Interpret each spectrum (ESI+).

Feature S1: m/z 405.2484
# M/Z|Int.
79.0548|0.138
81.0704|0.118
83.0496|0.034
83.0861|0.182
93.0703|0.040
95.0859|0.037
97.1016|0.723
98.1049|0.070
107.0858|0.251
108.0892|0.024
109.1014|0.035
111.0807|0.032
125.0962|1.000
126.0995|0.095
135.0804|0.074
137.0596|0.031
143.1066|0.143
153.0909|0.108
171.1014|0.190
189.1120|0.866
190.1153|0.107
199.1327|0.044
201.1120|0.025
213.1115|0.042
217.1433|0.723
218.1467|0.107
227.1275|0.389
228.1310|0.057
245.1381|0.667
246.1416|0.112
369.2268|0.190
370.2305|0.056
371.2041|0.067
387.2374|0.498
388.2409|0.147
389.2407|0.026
Tentative composition C20H37O8+. Eluted at 3.8 min.
Assigned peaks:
m/z 387.2374 C20H35O7+
m/z 369.2268 C20H33O6+
m/z 245.1381 C12H21O5+
m/z 227.1275 C12H19O4+
m/z 217.1433 C11H21O4+
m/z 213.1115 C11H17O4+
m/z 199.1327 C11H19O3+
m/z 189.1120 C9H17O4+
m/z 171.1014 C9H15O3+
m/z 153.0909 C9H13O2+
m/z 143.1066 C8H15O2+
m/z 107.0858 C8H11+
m/z 97.1016 C7H13+
m/z 93.0703 C7H9+
m/z 83.0861 C6H11+
m/z 81.0704 C6H9+
m/z 79.0548 C6H7+

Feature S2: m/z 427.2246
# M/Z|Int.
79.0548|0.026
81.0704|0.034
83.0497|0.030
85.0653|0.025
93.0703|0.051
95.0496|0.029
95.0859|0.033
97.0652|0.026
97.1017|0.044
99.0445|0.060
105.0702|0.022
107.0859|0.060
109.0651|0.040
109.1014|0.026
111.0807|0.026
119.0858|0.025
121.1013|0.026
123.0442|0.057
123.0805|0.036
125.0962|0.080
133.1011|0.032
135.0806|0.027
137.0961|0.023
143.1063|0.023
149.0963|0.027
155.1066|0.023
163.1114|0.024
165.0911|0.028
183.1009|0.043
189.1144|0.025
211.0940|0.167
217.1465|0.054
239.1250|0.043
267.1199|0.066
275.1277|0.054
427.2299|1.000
Low-mass fragments fit 137.0961 C9H13O+, 123.0442 C7H7O2+, 119.0858 C9H11+, 111.0807 C7H11O+, 109.1014 C8H13+, 109.0651 C7H9O+, 107.0859 C8H11+, 105.0702 C8H9+, 99.0445 C5H7O2+, 97.1017 C7H13+, 97.0652 C6H9O+, 95.0859 C7H11+, 95.0496 C6H7O+, 93.0703 C7H9+, 85.0653 C5H9O+, 83.0497 C5H7O+, 81.0704 C6H9+, 79.0548 C6H7+. No formula scored well. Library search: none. Eluted at 3.8 min.

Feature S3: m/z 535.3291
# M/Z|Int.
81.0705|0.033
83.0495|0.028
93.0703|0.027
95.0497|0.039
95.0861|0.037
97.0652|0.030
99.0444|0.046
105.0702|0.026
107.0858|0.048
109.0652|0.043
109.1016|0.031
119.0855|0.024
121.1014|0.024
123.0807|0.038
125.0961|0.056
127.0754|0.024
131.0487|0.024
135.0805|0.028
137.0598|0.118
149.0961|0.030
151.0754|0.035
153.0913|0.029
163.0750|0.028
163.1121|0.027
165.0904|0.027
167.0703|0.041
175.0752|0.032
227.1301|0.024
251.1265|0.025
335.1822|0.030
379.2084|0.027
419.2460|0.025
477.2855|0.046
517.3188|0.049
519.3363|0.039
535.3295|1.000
Tentative composition C30H47O8+. This scan alone may not settle the call. Eluted at 3.7 min.
Assigned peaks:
m/z 535.3295 C30H47O8+ precursor
m/z 517.3188 C30H45O7+
m/z 477.2855 C27H41O7+
m/z 175.0752 C11H11O2+
m/z 167.0703 C9H11O3+
m/z 165.0904 C10H13O2+
m/z 163.1121 C11H15O+
m/z 163.0750 C10H11O2+
m/z 153.0913 C9H13O2+
m/z 151.0754 C9H11O2+
m/z 137.0598 C8H9O2+
m/z 131.0487 C9H7O+
m/z 127.0754 C7H11O2+
m/z 119.0855 C9H11+
m/z 109.1016 C8H13+
m/z 109.0652 C7H9O+
m/z 107.0858 C8H11+
m/z 105.0702 C8H9+
m/z 99.0444 C5H7O2+
m/z 97.0652 C6H9O+
m/z 95.0861 C7H11+
m/z 95.0497 C6H7O+
m/z 93.0703 C7H9+
m/z 83.0495 C5H7O+
m/z 81.0705 C6H9+

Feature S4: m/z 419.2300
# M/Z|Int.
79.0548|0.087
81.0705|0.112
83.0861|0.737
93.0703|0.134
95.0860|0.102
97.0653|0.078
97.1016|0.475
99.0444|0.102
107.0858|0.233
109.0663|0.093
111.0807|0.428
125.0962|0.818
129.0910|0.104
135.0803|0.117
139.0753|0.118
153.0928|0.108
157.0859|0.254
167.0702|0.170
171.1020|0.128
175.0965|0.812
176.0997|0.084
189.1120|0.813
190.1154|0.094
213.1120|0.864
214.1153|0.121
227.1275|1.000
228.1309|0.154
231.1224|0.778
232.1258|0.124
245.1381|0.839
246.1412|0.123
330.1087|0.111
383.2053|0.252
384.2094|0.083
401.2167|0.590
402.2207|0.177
Low-mass fragments fit 171.1020 C9H15O3+, 129.0910 C7H13O2+, 111.0807 C7H11O+, 107.0858 C8H11+, 99.0444 C5H7O2+, 97.1016 C7H13+, 97.0653 C6H9O+, 95.0860 C7H11+, 93.0703 C7H9+, 83.0861 C6H11+, 81.0705 C6H9+, 79.0548 C6H7+. Formula candidates: C21H31N4O5+ 0.14. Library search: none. Eluted at 3.8 min.

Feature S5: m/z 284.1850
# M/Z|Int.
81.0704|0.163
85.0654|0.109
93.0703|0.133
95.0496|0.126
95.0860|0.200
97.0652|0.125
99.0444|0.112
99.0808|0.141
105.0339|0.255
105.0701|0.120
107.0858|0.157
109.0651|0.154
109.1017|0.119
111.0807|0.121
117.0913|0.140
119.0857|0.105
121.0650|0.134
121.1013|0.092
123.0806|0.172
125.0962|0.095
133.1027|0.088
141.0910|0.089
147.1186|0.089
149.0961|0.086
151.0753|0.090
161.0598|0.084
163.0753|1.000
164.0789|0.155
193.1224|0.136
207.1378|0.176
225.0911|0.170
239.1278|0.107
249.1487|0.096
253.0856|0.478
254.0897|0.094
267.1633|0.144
C15H26NO4+; most likely C15H22O4 as [M+NH4]+. No structure assigned. Eluted at 3.8 min.
Assigned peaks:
m/z 249.1487 C15H21O3+
m/z 239.1278 C13H19O4+
m/z 207.1378 C13H19O2+
m/z 193.1224 C12H17O2+
m/z 151.0753 C9H11O2+
m/z 141.0910 C8H13O2+
m/z 121.0650 C8H9O+
m/z 119.0857 C9H11+
m/z 117.0913 C6H13O2+
m/z 111.0807 C7H11O+
m/z 109.1017 C8H13+
m/z 109.0651 C7H9O+
m/z 107.0858 C8H11+
m/z 105.0701 C8H9+
m/z 105.0339 C7H5O+
m/z 99.0808 C6H11O+
m/z 99.0444 C5H7O2+
m/z 97.0652 C6H9O+
m/z 95.0860 C7H11+
m/z 95.0496 C6H7O+
m/z 93.0703 C7H9+
m/z 85.0654 C5H9O+
m/z 81.0704 C6H9+

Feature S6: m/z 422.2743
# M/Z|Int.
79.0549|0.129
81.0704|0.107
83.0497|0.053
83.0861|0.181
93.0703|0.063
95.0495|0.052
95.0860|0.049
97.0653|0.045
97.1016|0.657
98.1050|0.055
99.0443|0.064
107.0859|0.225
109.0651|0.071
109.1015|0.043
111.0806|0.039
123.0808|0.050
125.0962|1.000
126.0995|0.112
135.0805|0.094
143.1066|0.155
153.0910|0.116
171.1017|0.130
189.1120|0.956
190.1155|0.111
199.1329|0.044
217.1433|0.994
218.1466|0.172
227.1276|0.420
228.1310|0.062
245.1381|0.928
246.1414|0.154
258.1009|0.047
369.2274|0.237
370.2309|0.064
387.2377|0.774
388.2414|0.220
Tentative composition C20H40NO8+. Eluted at 3.8 min.
Assigned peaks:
m/z 387.2377 C20H35O7+
m/z 369.2274 C20H33O6+
m/z 245.1381 C12H21O5+
m/z 227.1276 C12H19O4+
m/z 217.1433 C11H21O4+
m/z 199.1329 C11H19O3+
m/z 189.1120 C9H17O4+
m/z 171.1017 C9H15O3+
m/z 153.0910 C9H13O2+
m/z 143.1066 C8H15O2+
m/z 109.1015 C8H13+
m/z 109.0651 C7H9O+
m/z 107.0859 C8H11+
m/z 99.0443 C5H7O2+
m/z 97.1016 C7H13+
m/z 97.0653 C6H9O+
m/z 95.0860 C7H11+
m/z 95.0495 C6H7O+
m/z 93.0703 C7H9+
m/z 83.0861 C6H11+
m/z 83.0497 C5H7O+
m/z 81.0704 C6H9+
m/z 79.0549 C6H7+

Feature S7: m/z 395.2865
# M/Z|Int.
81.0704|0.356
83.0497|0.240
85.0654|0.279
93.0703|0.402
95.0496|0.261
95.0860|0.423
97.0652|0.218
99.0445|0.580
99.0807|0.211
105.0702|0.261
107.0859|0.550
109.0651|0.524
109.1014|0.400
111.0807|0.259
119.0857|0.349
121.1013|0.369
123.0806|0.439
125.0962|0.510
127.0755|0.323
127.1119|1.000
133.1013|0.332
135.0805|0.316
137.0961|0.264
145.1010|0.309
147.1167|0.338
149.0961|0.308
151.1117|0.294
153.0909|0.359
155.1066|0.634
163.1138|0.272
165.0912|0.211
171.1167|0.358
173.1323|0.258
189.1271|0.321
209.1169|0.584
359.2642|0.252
Low-mass fragments fit 173.1323 C13H17+, 171.1167 C13H15+, 147.1167 C11H15+, 145.1010 C11H13+, 127.1119 C8H15O+, 127.0755 C7H11O2+, 119.0857 C9H11+, 111.0807 C7H11O+, 109.1014 C8H13+, 109.0651 C7H9O+, 107.0859 C8H11+, 105.0702 C8H9+, 99.0807 C6H11O+, 99.0445 C5H7O2+, 97.0652 C6H9O+, 95.0860 C7H11+, 95.0496 C6H7O+, 93.0703 C7H9+, 85.0654 C5H9O+, 83.0497 C5H7O+, 81.0704 C6H9+. No formula scored well. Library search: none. Eluted at 3.7 min.

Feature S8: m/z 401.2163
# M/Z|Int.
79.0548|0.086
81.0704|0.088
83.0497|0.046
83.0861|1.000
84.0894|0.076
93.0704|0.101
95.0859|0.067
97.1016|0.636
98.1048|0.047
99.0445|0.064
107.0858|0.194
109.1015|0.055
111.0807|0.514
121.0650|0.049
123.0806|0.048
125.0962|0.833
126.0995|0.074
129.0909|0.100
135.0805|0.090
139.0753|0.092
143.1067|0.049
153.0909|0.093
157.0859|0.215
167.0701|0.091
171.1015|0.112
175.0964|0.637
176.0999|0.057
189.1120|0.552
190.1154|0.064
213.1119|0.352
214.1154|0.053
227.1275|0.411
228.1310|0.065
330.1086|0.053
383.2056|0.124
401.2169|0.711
Tentative composition C20H33O8+. Eluted at 3.8 min.
Assigned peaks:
m/z 401.2169 C20H33O8+ precursor
m/z 383.2056 C20H31O7+
m/z 227.1275 C12H19O4+
m/z 213.1119 C11H17O4+
m/z 189.1120 C9H17O4+
m/z 175.0964 C8H15O4+
m/z 171.1015 C9H15O3+
m/z 167.0701 C9H11O3+
m/z 157.0859 C8H13O3+
m/z 153.0909 C9H13O2+
m/z 143.1067 C8H15O2+
m/z 139.0753 C8H11O2+
m/z 129.0909 C7H13O2+
m/z 121.0650 C8H9O+
m/z 111.0807 C7H11O+
m/z 109.1015 C8H13+
m/z 107.0858 C8H11+
m/z 99.0445 C5H7O2+
m/z 97.1016 C7H13+
m/z 95.0859 C7H11+
m/z 93.0704 C7H9+
m/z 83.0861 C6H11+
m/z 83.0497 C5H7O+
m/z 81.0704 C6H9+
m/z 79.0548 C6H7+

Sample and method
Listed for the study as a whole: Homo sapiens, environmental samples
Acquired on: Orbitrap (Q-Exactive)
Study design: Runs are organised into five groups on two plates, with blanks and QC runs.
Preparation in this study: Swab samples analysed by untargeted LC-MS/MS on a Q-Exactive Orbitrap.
This injection: material: swab
